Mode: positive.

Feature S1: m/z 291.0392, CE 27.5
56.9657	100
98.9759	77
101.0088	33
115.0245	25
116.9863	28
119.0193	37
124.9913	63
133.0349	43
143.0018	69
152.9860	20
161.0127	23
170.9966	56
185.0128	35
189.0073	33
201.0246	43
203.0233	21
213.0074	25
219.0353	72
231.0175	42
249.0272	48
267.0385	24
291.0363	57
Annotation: Probably not a sample metabolite as such: calcium adduct ion, CaC9H15O8+.

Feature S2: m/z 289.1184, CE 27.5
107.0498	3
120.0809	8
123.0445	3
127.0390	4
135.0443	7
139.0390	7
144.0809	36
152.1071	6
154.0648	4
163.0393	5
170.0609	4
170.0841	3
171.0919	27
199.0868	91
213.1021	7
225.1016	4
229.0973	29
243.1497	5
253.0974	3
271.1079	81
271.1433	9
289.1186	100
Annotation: Tentatively Apaziquone, Cn1c(C=CCO)c(CO)c2c1C(=O)C=C(N1CC1)C2=O (C15H16N2O4, [M+H]+).
Structure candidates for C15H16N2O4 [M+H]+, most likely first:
  Apaziquone, Cn1c(C=CCO)c(CO)c2c1C(=O)C=C(N1CC1)C2=O, p=67%
  none of these, p=33%
Assigned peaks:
  120.0809: C8H10N+
  127.0390: C6H7O3+
  135.0443: C8H7O2+
  139.0390: C7H7O3+
  144.0809: C10H10N+
  152.1071: C9H14NO+
  154.0648: C11H8N+
  163.0393: C9H7O3+
  170.0609: C11H8NO+
  171.0919: C11H11N2+
  199.0868: C12H11N2O+ loss of C3H6O3
  213.1021: C13H13N2O+ loss of C2H4O3
  229.0973: C13H13N2O2+ loss of C2H4O2
  271.1079: C15H15N2O3+ loss of H2O
  289.1186: C15H17N2O4+ precursor

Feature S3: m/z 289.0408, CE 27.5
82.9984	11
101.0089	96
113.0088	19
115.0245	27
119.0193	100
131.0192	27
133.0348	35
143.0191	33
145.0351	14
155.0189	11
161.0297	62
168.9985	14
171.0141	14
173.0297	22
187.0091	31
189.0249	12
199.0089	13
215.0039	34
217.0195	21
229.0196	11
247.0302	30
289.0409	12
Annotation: Mass differences fit C2H2O to 247.0302, C2H4O2 to 229.0196, C6H8O6 to 113.0088.

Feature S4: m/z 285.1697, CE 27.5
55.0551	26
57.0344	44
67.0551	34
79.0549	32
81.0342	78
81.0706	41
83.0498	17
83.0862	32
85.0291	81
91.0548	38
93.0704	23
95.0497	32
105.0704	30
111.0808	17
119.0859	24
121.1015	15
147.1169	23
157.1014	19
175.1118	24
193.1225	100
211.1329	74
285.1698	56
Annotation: Likely formula C15H24O5 ([M+H]+, ion C15H25O5+). Class: Fatty Acyls.
Structure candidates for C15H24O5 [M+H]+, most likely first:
  O=C(CCCCCCCc1ccco1)OCC(O)CO (in silico), p=11%
  CCC=CCC1C(=O)CCC1CC(=O)OCC(O)CO, p=10%
  none of these, p=79%
Assigned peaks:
  55.0551: C4H7+
  57.0344: C3H5O+
  67.0551: C5H7+
  79.0549: C6H7+
  81.0342: C5H5O+
  81.0706: C6H9+
  83.0498: C5H7O+
  83.0862: C6H11+
  85.0291: C4H5O2+
  91.0548: C7H7+
  93.0704: C7H9+
  95.0497: C6H7O+
  105.0704: C8H9+
  111.0808: C7H11O+
  119.0859: C9H11+
  121.1015: C9H13+
  147.1169: C11H15+
  157.1014: C12H13+
  175.1118: C12H15O+
  193.1225: C12H17O2+ loss of C3H8O3
  211.1329: C12H19O3+ loss of C3H6O2
  285.1698: C15H25O5+ precursor

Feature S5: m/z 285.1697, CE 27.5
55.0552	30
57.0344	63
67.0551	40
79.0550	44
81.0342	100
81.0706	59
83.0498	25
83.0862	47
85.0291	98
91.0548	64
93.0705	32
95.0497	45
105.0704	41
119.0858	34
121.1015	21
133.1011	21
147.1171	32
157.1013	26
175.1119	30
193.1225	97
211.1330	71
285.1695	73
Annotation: Likely formula C15H24O5 ([M+H]+, ion C15H25O5+). Class: Fatty Acyls.
Structure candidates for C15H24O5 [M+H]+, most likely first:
  O=C(CCCCCCCc1ccco1)OCC(O)CO (in silico), p=11%
  CCC=CCC1C(=O)CCC1CC(=O)OCC(O)CO, p=10%
  none of these, p=79%
Assigned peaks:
  55.0552: C4H7+
  57.0344: C3H5O+
  67.0551: C5H7+
  79.0550: C6H7+
  81.0342: C5H5O+
  81.0706: C6H9+
  83.0498: C5H7O+
  83.0862: C6H11+
  85.0291: C4H5O2+
  91.0548: C7H7+
  93.0705: C7H9+
  95.0497: C6H7O+
  105.0704: C8H9+
  119.0858: C9H11+
  121.1015: C9H13+
  133.1011: C10H13+
  147.1171: C11H15+
  157.1013: C12H13+
  175.1119: C12H15O+
  193.1225: C12H17O2+ loss of C3H8O3
  211.1330: C12H19O3+ loss of C3H6O2
  285.1695: C15H25O5+ precursor

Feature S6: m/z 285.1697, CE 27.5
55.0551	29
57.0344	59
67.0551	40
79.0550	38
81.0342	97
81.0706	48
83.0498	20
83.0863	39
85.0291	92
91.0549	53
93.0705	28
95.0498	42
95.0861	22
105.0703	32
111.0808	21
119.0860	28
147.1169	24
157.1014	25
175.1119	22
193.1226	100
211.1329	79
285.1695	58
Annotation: Likely formula C15H24O5 ([M+H]+, ion C15H25O5+). Class: Fatty Acyls.
Structure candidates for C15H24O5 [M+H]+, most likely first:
  O=C(CCCCCCCc1ccco1)OCC(O)CO (in silico), p=11%
  CCC=CCC1C(=O)CCC1CC(=O)OCC(O)CO, p=10%
  none of these, p=79%
Assigned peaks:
  55.0551: C4H7+
  57.0344: C3H5O+
  67.0551: C5H7+
  79.0550: C6H7+
  81.0342: C5H5O+
  81.0706: C6H9+
  83.0498: C5H7O+
  83.0863: C6H11+
  85.0291: C4H5O2+
  91.0549: C7H7+
  93.0705: C7H9+
  95.0498: C6H7O+
  95.0861: C7H11+
  105.0703: C8H9+
  111.0808: C7H11O+
  119.0860: C9H11+
  147.1169: C11H15+
  157.1014: C12H13+
  175.1119: C12H15O+
  193.1226: C12H17O2+ loss of C3H8O3
  211.1329: C12H19O3+ loss of C3H6O2
  285.1695: C15H25O5+ precursor

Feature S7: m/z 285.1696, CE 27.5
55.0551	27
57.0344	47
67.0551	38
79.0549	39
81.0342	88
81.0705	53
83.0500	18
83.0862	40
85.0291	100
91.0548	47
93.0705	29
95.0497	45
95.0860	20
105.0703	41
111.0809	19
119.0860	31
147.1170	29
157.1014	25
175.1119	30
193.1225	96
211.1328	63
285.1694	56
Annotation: Likely formula C15H24O5 ([M+H]+, ion C15H25O5+). Class: Fatty Acyls.
Structure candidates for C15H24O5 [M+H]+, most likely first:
  O=C(CCCCCCCc1ccco1)OCC(O)CO (in silico), p=11%
  CCC=CCC1C(=O)CCC1CC(=O)OCC(O)CO, p=10%
  none of these, p=79%
Assigned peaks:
  55.0551: C4H7+
  57.0344: C3H5O+
  67.0551: C5H7+
  79.0549: C6H7+
  81.0342: C5H5O+
  81.0705: C6H9+
  83.0500: C5H7O+
  83.0862: C6H11+
  85.0291: C4H5O2+
  91.0548: C7H7+
  93.0705: C7H9+
  95.0497: C6H7O+
  95.0860: C7H11+
  105.0703: C8H9+
  111.0809: C7H11O+
  119.0860: C9H11+
  147.1170: C11H15+
  157.1014: C12H13+
  175.1119: C12H15O+
  193.1225: C12H17O2+ loss of C3H8O3
  211.1328: C12H19O3+ loss of C3H6O2
  285.1694: C15H25O5+ precursor

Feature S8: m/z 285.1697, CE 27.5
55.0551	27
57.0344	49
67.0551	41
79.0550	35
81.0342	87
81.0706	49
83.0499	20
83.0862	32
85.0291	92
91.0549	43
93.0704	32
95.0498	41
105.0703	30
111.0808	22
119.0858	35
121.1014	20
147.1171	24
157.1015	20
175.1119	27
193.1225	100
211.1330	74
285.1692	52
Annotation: Likely formula C15H24O5 ([M+H]+, ion C15H25O5+). Class: Fatty Acyls.
Structure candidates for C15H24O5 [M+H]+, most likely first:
  O=C(CCCCCCCc1ccco1)OCC(O)CO (in silico), p=11%
  CCC=CCC1C(=O)CCC1CC(=O)OCC(O)CO, p=10%
  none of these, p=79%
Assigned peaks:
  55.0551: C4H7+
  57.0344: C3H5O+
  67.0551: C5H7+
  79.0550: C6H7+
  81.0342: C5H5O+
  81.0706: C6H9+
  83.0499: C5H7O+
  83.0862: C6H11+
  85.0291: C4H5O2+
  91.0549: C7H7+
  93.0704: C7H9+
  95.0498: C6H7O+
  105.0703: C8H9+
  111.0808: C7H11O+
  119.0858: C9H11+
  121.1014: C9H13+
  147.1171: C11H15+
  157.1015: C12H13+
  175.1119: C12H15O+
  193.1225: C12H17O2+ loss of C3H8O3
  211.1330: C12H19O3+ loss of C3H6O2
  285.1692: C15H25O5+ precursor

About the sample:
Study organism: Nyssa sinensis
Acquired on: Q Exactive
Project: Reference metabolome of Nyssa sinensis, several tissues, redundant spectra removed
